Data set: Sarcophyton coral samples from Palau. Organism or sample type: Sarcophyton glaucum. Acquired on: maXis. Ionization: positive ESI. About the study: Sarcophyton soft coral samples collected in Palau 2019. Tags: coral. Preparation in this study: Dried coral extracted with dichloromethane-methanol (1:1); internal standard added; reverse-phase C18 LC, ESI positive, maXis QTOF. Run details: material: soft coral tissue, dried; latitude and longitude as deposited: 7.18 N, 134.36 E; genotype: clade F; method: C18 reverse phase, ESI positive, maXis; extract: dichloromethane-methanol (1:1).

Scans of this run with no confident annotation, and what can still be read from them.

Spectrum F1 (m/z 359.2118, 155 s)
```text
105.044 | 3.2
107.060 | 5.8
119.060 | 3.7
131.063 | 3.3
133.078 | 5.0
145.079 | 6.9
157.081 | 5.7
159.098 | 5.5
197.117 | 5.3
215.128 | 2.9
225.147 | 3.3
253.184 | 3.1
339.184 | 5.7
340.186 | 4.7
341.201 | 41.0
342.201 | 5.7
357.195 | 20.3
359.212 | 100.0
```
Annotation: Neutral losses: H2O to 341.201. Small ions: 119.060 C7H7N2+, 107.060 C6H7N2+. Formula candidates: C16H31N4O3S+, score 0.15.

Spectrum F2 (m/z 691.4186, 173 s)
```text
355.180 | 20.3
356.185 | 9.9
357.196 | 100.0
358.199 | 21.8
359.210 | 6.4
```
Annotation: Formula candidates: C37H59N2O10+, score 0.10.

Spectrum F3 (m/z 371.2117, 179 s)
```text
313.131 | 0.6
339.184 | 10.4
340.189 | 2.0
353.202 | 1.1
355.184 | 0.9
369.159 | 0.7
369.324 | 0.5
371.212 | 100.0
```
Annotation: Neutral losses: CH4O to 339.184. Formula candidates: C25H27N2O+, score 0.75. If right, neutral C25H26N2O, [M+H]+. Under C25H27N2O+: assigned ions: 353.202 C25H25N2+, 339.184 C24H23N2+.

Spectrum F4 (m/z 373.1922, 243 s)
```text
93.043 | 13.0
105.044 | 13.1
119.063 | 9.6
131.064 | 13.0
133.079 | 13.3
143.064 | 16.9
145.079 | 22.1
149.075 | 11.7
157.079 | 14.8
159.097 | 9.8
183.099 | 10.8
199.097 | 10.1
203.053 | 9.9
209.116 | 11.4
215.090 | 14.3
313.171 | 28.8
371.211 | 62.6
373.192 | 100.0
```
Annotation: Neutral losses: C2H4O2 to 313.171. Small ions: 105.044 C6H5N2+.

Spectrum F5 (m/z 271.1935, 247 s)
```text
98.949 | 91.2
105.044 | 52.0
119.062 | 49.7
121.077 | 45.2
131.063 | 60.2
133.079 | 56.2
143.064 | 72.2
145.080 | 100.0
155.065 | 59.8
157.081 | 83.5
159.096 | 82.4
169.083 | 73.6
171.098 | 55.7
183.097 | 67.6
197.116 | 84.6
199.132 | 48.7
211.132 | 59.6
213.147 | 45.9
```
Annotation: Unknown.

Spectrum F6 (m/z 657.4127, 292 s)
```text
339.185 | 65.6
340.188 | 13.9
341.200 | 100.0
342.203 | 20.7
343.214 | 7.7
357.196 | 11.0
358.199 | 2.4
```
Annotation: Formula candidates: C37H57N2O8+, score 0.16.

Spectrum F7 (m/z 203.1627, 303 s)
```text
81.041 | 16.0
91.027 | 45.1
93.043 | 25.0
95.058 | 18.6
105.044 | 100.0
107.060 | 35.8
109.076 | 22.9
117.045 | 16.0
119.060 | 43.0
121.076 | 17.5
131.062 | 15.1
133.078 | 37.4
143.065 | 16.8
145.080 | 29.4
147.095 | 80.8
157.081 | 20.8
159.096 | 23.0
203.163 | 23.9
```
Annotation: No annotation.

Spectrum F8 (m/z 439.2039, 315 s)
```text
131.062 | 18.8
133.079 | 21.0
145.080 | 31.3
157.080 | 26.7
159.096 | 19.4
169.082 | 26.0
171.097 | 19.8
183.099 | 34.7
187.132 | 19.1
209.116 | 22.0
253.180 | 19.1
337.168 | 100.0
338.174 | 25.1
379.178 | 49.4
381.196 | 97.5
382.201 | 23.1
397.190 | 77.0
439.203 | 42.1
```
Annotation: No annotation.
